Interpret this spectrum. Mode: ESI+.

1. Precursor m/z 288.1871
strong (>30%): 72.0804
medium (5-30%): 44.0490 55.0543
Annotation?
By mass alone: 72.0804 C4H10N+, 55.0543 C4H7+, 44.0490 C2H6N+. Formula: undetermined. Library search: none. tR 104 s.

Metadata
Source: Penicillium atrosanguineum
Mass spectrometer: 6545 Q-TOF LC/MS
Preparation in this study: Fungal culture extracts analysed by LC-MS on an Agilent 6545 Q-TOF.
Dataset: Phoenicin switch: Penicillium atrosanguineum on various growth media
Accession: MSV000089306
